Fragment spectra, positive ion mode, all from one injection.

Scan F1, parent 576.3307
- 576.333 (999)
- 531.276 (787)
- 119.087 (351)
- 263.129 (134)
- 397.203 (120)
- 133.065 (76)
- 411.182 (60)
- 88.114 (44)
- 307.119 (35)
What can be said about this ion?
Ranked ion formulas (unconfirmed): C28H51NO9P+, score 0.22. Small ions: 119.087 C9H11+, 88.114 C5H14N+. Observed at 2.1 min.

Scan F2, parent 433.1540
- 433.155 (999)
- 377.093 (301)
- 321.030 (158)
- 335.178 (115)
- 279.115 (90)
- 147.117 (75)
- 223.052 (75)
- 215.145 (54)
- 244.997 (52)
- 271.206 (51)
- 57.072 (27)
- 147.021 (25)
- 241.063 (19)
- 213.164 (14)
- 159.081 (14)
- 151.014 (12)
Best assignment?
Ranked ion formulas (unconfirmed): C21H26N2O6P+, score 0.17. Precursor loses C4H8 to 377.093, H3PO4 to 335.178. Small ions: 147.117 C11H15+. Observed at 2.1 min.

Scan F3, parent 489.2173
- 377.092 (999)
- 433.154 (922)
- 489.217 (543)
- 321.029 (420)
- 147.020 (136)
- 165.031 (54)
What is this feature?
Best ion formula, uncertain: C23H39O7P2+. This ion alone may not settle the call. Observed at 2.1 min.
Peak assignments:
  147.020 C5H8O3P+
  165.031 C5H10O4P+
  321.029 C11H15O7P2+
  377.092 C15H23O7P2+
  433.154 C19H31O7P2+
  489.217 C23H39O7P2+ precursor

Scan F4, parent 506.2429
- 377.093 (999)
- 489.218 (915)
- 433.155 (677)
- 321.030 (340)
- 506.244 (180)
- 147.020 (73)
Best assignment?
Likely formula C23H38O7P2 ([M+NH4]+, ion C23H42NO7P2+). Observed at 2.1 min.
Peak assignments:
  147.020 C5H8O3P+
  321.030 C11H15O7P2+
  377.093 C15H23O7P2+
  433.155 C19H31O7P2+
  489.218 C23H39O7P2+
  506.244 C23H42NO7P2+ precursor
Ranked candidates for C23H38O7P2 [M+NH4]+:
  CC(C)(C)c1cc(C(C)(C)C)c(OP2OCC3(CO2)COP(=O)(O)OC3)c(C(C)(C)C)c1 (in silico): 0.18
  something else: 0.82

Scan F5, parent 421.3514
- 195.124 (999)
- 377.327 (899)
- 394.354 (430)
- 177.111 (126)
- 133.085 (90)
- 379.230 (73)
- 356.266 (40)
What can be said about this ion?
Likely formula C23H48O6 ([M+H]+, ion C23H49O6+). Likely class: Organooxygen compounds. Observed at 2.2 min.
Peak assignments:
  195.124 C8H19O5+
  377.327 C21H45O5+
Ranked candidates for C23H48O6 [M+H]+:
  2-[2-[2-[2-(2-tridecoxyethoxy)ethoxy]ethoxy]ethoxy]ethanol, CCCCCCCCCCCCCOCCOCCOCCOCCOCCO: 0.50
  CC(C)CCCCCCCCCCOCCOCCOCCOCCOCCO: 0.06
  something else: 0.44

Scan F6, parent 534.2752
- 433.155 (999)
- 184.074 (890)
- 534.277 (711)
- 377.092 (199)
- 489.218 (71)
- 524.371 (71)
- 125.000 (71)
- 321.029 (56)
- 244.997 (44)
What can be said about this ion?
Ranked ion formulas (unconfirmed): C29H41KN3O4+, score 0.69. If right, neutral C29H41N3O4, [M+K]+. If C29H41KN3O4+: fragments: 489.218 C27H34KN2O4+, 433.155 C23H26KN2O4+, 377.092 C19H18KN2O4+, 321.029 C15H10KN2O4+, 244.997 C9H6KN2O4+, 184.074 C7H15KNO2+, 125.000 C4H6KO2+. Observed at 2.2 min.

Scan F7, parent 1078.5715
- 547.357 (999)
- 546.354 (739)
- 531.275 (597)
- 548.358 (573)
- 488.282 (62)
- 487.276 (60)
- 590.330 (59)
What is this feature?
Best ion formula, uncertain: C66H80NO12+. This ion alone may not settle the call. Much of the strong signal is not assigned to this ion. Observed at 2.2 min.

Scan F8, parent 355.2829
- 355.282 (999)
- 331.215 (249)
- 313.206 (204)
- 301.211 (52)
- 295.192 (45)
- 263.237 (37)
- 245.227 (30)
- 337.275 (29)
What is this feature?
The ion is C19H40NaO4+. This ion alone may not settle the call. Observed at 2.2 min.

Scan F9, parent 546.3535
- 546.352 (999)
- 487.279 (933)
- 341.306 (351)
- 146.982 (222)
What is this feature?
Probably LPC 18:0, C26H54NO7P, as [M+Na]+. Observed at 2.2 min.
Peak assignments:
  146.982 C2H5NaO4P+
  341.306 C21H41O3+
  487.279 C23H45NaO7P+
  546.352 C26H54NNaO7P+ precursor

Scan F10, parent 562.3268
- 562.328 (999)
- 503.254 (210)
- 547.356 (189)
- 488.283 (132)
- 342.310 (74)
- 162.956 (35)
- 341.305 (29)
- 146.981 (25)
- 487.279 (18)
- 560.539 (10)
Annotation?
Tentatively the lipid LPC 18:0 (C26H54NO7P, [M+K]+). Observed at 2.2 min.

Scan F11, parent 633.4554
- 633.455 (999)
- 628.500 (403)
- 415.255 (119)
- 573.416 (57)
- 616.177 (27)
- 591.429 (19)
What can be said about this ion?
Best ion formula, uncertain: C32H66NaO10+. This ion alone may not settle the call. Observed at 2.3 min.

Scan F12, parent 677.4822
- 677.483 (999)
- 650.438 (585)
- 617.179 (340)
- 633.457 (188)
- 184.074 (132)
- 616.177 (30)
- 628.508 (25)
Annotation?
Best ion formula, uncertain: C34H70NaO11+. This ion alone may not settle the call. Observed at 2.3 min.

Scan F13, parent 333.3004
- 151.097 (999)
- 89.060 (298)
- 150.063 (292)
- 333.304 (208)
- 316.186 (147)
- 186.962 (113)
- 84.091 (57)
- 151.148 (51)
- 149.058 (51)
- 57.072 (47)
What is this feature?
Likely formula C19H40O4 ([M+H]+, ion C19H41O4+). This scan alone may not settle the call. Observed at 2.3 min.
Peak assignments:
  151.097 C6H15O4+
  151.148 C11H19+
  333.304 C19H41O4+ precursor
Ranked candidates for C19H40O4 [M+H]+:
  2-[2-(2-tridecoxyethoxy)ethoxy]ethanol, CCCCCCCCCCCCCOCCOCCOCCO: 0.43
  2-[2-[2-(11-methyldodecoxy)ethoxy]ethoxy]ethanol, CC(C)CCCCCCCCCCOCCOCCOCCO: 0.03
  2-[2-(2-tridecan-2-yloxyethoxy)ethoxy]ethanol, CCCCCCCCCCCC(C)OCCOCCOCCO: 0.03
  something else: 0.51

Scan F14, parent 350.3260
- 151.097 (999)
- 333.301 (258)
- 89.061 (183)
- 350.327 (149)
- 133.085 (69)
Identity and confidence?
[M+NH4]+ of C19H40O4; probably 2-[2-(2-tridecoxyethoxy)ethoxy]ethanol, CCCCCCCCCCCCCOCCOCCOCCO or a near isomer. Observed at 2.3 min.
Peak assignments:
  151.097 C6H15O4+
  333.301 C19H41O4+
  350.327 C19H44NO4+ precursor
Ranked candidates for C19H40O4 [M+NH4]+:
  2-[2-(2-tridecoxyethoxy)ethoxy]ethanol, CCCCCCCCCCCCCOCCOCCOCCO: 0.72
  something else: 0.28

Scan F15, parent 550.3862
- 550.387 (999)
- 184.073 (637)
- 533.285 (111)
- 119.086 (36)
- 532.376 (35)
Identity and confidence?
Probably LPC 20:1, C28H56NO7P, as [M+H]+. Observed at 2.4 min.
Peak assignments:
  119.086 C9H11+
  184.073 C5H15NO4P+
  532.376 C28H55NO6P+
  550.387 C28H57NO7P+ precursor

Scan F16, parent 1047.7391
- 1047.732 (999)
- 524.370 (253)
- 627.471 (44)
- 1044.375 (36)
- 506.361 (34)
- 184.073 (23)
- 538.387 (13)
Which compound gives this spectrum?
The ion is C52H109N2O14P2+. Observed at 2.4 min.

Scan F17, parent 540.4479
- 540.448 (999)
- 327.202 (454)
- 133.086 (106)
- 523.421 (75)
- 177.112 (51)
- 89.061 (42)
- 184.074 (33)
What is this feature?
Likely formula C28H58O8 ([M+NH4]+, ion C28H62NO8+). Observed at 2.4 min.
Peak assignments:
  327.202 C14H31O8+
  523.421 C28H59O8+
  540.448 C28H62NO8+ precursor
Ranked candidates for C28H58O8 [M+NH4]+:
  CCCCCCCCCCCCCCOCCOCCOCCOCCOCCOCCOCCO: 0.26
  CCCCCCCCCCCCC(C)OCCOCCOCCOCCOCCOCCOCCO (in silico): 0.06
  something else: 0.68

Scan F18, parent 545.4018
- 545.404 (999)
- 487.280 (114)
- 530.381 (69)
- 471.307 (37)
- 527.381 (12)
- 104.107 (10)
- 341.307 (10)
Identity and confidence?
Best ion formula, uncertain: C28H58NaO8+. This ion alone may not settle the call. Observed at 2.5 min.

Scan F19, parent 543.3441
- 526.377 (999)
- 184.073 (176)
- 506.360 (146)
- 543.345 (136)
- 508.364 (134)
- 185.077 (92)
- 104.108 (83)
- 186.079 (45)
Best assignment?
Best ion formula, uncertain: C27H53NaO7P+. This ion alone may not settle the call. Much of the strong signal is not assigned to this ion. Observed at 2.5 min.

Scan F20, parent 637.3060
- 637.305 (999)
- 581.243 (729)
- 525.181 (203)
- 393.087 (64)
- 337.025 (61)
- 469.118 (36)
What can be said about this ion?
Best ion formula, uncertain: C33H51O8P2+. This ion alone may not settle the call. Observed at 2.6 min.
Peak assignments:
  393.087 C15H23O8P2+
  469.118 C21H27O8P2+
  525.181 C25H35O8P2+
  581.243 C29H43O8P2+
  637.305 C33H51O8P2+ precursor

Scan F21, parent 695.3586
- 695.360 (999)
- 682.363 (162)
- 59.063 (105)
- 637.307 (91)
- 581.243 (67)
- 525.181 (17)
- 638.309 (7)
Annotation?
Best ion formula, uncertain: C35H57N2O8P2+. This ion alone may not settle the call. Observed at 2.6 min.

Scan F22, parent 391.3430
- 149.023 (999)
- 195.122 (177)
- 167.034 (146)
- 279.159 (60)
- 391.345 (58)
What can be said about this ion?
Best ion formula, uncertain: C22H47O5+. This scan alone may not settle the call. Observed at 2.7 min.

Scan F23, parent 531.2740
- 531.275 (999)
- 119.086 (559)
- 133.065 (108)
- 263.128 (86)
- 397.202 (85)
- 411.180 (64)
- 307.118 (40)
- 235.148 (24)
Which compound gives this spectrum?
Best ion formula, uncertain: C33H39O6+. This ion alone may not settle the call. Observed at 2.7 min.
Peak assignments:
  119.086 C9H11+
  133.065 C9H9O+
  235.148 C18H19+
  263.128 C15H19O4+
  307.118 C16H19O6+
  397.202 C24H29O5+
  411.180 C24H27O6+
  531.275 C33H39O6+ precursor

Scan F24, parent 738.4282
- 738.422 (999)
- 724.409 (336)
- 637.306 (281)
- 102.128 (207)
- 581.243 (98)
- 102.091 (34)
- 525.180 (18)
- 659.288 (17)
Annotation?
Ranked ion formulas (unconfirmed): C35H64NO15+, score 0.33. Small ions: 102.128 C6H16N+. Observed at 2.7 min.

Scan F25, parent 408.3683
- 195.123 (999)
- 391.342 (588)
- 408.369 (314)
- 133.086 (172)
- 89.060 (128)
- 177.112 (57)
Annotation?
Tentatively 2-[2-[2-(2-tetradecoxyethoxy)ethoxy]ethoxy]ethanol, CCCCCCCCCCCCCCOCCOCCOCCOCCO or a related isomer (C22H46O5, [M+NH4]+). Observed at 2.7 min.
Peak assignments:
  195.123 C8H19O5+
  391.342 C22H47O5+
  408.369 C22H50NO5+ precursor
Ranked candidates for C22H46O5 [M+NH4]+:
  2-[2-[2-(2-tetradecoxyethoxy)ethoxy]ethoxy]ethanol, CCCCCCCCCCCCCCOCCOCCOCCOCCO: 0.51
  something else: 0.49

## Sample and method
Source: Mus musculus
Material: plasma
Time: 10 months
Treatment: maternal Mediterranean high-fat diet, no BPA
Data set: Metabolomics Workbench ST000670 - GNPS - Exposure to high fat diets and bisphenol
